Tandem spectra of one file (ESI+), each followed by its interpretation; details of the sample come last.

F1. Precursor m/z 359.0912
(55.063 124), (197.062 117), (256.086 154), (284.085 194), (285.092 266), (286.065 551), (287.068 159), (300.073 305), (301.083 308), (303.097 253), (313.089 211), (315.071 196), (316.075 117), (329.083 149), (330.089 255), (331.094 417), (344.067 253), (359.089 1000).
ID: Best ion formula, uncertain: C22H15O5+. This scan alone may not settle the call. It comes off at 16.6 min.

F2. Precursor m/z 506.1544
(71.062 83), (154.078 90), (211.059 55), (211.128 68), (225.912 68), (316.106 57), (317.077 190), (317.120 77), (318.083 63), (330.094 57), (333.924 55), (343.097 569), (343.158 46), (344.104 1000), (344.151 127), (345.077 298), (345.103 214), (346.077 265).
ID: Unassigned. It comes off at 14.2 min.

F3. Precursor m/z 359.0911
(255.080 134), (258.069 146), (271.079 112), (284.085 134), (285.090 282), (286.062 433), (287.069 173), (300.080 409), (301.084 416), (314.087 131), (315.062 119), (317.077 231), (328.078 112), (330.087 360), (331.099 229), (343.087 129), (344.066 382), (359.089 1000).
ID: Best ion formula, uncertain: C22H15O5+. It comes off at 16.6 min.

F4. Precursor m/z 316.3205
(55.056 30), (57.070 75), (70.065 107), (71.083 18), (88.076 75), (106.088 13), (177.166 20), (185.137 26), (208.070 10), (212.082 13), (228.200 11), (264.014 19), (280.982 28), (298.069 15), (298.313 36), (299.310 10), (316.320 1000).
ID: Ion C19H42NO2+, likely [M+H]+ of C19H41NO2; structure open. This scan alone may not settle the call. Confidence 0.91. It comes off at 14.9 min.
Ranked candidates: 2-[2-hydroxyethyl(pentadecyl)amino]ethanol, CCCCCCCCCCCCCCCN(CCO)CCO as [M+H]+: 39% | Methyl stearate, CCCCCCCCCCCCCCCCCC(=O)OC as [M+NH4]+: 8% | Isopropyl palmitate, CCCCCCCCCCCCCCCC(=O)OC(C)C as [M+NH4]+: 7% | something else: 46%
Annotated peaks: 57.070 C4H9+ | 70.065 C4H8N+ | 88.076 C4H10NO+ | 316.320 C19H42NO2+ precursor

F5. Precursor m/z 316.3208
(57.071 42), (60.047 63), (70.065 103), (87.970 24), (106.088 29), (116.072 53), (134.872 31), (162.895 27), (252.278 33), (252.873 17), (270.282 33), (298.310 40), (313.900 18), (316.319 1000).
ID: Ion formula C19H42NO2+; adduct and structure open. It comes off at 14.9 min.

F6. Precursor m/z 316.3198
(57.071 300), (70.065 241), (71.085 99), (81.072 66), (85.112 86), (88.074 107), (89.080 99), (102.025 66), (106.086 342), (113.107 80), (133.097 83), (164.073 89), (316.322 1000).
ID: Ion formula C19H42NO2+; adduct and structure open. Class: Fatty Acyls. This scan alone may not settle the call. Confidence 0.93. It comes off at 14.6 min.
Annotated peaks: 57.071 C4H9+ | 71.085 C5H11+ | 316.322 C19H42NO2+ precursor

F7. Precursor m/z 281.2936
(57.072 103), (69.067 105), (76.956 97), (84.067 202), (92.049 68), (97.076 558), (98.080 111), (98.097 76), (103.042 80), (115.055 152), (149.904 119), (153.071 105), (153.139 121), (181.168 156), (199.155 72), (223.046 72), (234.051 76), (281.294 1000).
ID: Ion formula C18H37N2+; adduct and structure open. This scan alone may not settle the call. It comes off at 15.9 min.

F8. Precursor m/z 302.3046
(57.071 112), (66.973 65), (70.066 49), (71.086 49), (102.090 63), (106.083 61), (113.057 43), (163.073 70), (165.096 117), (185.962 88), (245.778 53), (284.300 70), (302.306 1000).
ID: Ion C18H40NO2+, likely [M+H]+ of C18H39NO2; structure open. It comes off at 14.1 min.

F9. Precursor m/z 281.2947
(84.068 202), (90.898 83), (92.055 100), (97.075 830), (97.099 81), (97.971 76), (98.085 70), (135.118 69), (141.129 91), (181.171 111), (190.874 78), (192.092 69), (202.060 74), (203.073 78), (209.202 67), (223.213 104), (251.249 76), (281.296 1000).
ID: Ion C18H37N2+, likely [M+H]+ of C18H36N2; structure open. This scan alone may not settle the call. Confidence 0.92. It comes off at 15.9 min.
Ranked candidates for C18H36N2 [M+H]+: 2-pentadecyl-4,5-dihydro-1H-imidazole, CCCCCCCCCCCCCCCC1=NCCN1: 43% | something else: 57%
Annotated peaks: 97.075 C5H9N2+ | 135.118 C10H15+ | 181.171 C11H21N2+ | 209.202 C13H25N2+ | 251.249 C16H31N2+ | 281.296 C18H37N2+ precursor

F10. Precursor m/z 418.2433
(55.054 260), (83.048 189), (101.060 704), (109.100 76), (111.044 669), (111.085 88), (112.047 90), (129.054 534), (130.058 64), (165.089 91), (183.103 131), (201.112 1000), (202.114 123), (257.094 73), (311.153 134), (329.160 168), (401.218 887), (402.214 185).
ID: Best ion formula, uncertain: C20H36NO8+. Another ion of the same compound would help confirm this. Confidence 0.89. It comes off at 15.7 min.
Annotated peaks: 55.054 C4H7+ | 83.048 C5H7O+ | 101.060 C5H9O2+ | 111.044 C6H7O2+ | 129.054 C6H9O3+ | 183.103 C13H13N+• | 201.112 C10H17O4+ | 329.160 C16H25O7+

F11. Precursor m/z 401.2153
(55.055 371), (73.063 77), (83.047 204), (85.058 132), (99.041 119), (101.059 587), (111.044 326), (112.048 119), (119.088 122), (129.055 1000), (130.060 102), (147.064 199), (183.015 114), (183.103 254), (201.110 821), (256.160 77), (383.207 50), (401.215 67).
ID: Best ion formula, uncertain: C20H33O8+. This scan alone may not settle the call. Confidence 0.77. It comes off at 15.7 min.
Annotated peaks: 55.055 C4H7+ | 101.059 C5H9O2+ | 111.044 C6H7O2+ | 129.055 C6H9O3+ | 147.064 C6H11O4+ | 383.207 C20H31O7+ | 401.215 C20H33O8+ precursor

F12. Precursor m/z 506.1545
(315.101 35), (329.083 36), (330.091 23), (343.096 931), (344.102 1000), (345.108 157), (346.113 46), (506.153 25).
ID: Precursor loses C6H10O5 to 344.102. Tentative formulas, best first: C26H24N3O8+ (94% of fragment height). It comes off at 14.3 min.

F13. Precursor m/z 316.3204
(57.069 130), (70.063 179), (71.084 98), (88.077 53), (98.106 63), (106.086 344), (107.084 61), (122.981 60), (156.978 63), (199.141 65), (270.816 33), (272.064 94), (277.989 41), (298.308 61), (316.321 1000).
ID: Best ion formula, uncertain: C19H42NO2+. This scan alone may not settle the call. It comes off at 14.6 min.

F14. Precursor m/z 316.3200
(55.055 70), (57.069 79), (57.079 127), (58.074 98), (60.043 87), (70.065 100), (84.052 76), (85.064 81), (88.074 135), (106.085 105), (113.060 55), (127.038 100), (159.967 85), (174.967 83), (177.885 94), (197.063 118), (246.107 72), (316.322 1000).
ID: Ion formula C19H42NO2+; adduct and structure open. This scan alone may not settle the call. It comes off at 14.6 min.

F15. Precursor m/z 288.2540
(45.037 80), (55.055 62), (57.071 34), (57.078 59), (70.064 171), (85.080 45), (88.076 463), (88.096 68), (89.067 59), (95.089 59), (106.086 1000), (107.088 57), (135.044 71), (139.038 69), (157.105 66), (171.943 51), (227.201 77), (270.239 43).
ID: Tentatively Lauryl diethanolamide, CCCCCCCCCCCC(=O)N(CCO)CCO or a related isomer (C16H33NO3, [M+H]+). This scan alone may not settle the call. Confidence 0.51. It comes off at 16.2 min.
Ranked candidates for C16H33NO3 [M+H]+: Lauryl diethanolamide, CCCCCCCCCCCC(=O)N(CCO)CCO: 51% | something else: 49%
Annotated peaks: 55.055 C4H7+ | 88.076 C4H10NO+ | 106.086 C4H12NO2+ | 227.201 C14H27O2+

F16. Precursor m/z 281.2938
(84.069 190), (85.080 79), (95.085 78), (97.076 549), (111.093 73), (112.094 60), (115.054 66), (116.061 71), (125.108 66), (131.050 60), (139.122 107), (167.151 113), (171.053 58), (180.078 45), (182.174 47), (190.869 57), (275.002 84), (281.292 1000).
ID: Small ions: 97.076 C5H9N2+, 95.085 C7H11+. It comes off at 15.9 min.

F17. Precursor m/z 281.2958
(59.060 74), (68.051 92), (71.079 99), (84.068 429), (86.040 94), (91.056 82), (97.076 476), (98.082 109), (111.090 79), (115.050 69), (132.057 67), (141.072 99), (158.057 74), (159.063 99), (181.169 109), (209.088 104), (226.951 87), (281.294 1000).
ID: Ion formula C18H37N2+; adduct and structure open. This scan alone may not settle the call. It comes off at 15.9 min.

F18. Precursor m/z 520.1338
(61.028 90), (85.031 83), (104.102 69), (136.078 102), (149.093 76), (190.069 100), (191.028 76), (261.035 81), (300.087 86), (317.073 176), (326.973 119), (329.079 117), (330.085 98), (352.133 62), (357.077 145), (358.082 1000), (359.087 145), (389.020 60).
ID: Precursor loses C6H10O5 to 358.082. Small ions: 61.028 C2H5O2+. It comes off at 16.6 min.

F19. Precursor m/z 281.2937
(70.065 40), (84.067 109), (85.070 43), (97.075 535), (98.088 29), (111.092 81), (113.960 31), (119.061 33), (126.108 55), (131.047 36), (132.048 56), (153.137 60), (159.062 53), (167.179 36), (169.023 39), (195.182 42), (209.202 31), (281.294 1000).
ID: Ion C18H37N2+, likely [M+H]+ of C18H36N2; structure open. This scan alone may not settle the call. Confidence 0.92. It comes off at 15.9 min.
Ranked candidates for C18H36N2 [M+H]+: 2-pentadecyl-4,5-dihydro-1H-imidazole, CCCCCCCCCCCCCCCC1=NCCN1: 43% | something else: 57%
Annotated peaks: 70.065 C4H8N+ | 97.075 C5H9N2+ | 111.092 C6H11N2+ | 167.179 C12H23+ | 281.294 C18H37N2+ precursor

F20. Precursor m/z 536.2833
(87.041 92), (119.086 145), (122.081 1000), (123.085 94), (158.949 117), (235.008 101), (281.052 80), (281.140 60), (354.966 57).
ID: Small ions: 122.081 C4H12NO3+, 119.086 C9H11+. It comes off at 16.2 min.

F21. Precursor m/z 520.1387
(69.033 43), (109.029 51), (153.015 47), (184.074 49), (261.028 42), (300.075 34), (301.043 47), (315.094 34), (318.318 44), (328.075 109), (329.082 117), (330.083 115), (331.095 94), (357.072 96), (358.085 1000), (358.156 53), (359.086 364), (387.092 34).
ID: Precursor loses C6H10O5 to 358.085. Small ions: 109.029 C6H5O2+. It comes off at 16.6 min.

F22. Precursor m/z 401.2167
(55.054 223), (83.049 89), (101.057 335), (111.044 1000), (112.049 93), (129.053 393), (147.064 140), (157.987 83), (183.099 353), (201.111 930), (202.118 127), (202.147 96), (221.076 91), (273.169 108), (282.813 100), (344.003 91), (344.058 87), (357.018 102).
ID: Best ion formula, uncertain: C20H33O8+. This scan alone may not settle the call. Confidence 0.81. It comes off at 15.7 min.
Annotated peaks: 55.054 C4H7+ | 83.049 C5H7O+ | 111.044 C6H7O2+ | 201.111 C10H17O4+ | 273.169 C14H25O5+

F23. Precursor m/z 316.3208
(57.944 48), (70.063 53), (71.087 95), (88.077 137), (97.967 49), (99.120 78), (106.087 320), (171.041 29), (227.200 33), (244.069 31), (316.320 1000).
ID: Ion formula C19H42NO2+; adduct and structure open. It comes off at 14.6 min.

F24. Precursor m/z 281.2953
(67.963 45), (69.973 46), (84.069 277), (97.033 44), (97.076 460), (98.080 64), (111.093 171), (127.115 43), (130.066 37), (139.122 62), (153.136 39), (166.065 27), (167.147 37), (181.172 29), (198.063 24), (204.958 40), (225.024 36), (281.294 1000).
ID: Best ion formula, uncertain: C18H37N2+. This scan alone may not settle the call. Confidence 0.59. It comes off at 15.9 min.
Annotated peaks: 97.076 C5H9N2+ | 281.294 C18H37N2+ precursor

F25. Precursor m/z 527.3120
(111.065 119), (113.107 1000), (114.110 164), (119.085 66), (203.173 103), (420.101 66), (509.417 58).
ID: Small ions: 119.085 C9H11+, 113.107 C6H13N2+. It comes off at 16.2 min.

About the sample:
Mass spectrometer: Bruker Daltonics maXis series
Method: concentrated injection, positive mode
Run type: pooled QC
Title: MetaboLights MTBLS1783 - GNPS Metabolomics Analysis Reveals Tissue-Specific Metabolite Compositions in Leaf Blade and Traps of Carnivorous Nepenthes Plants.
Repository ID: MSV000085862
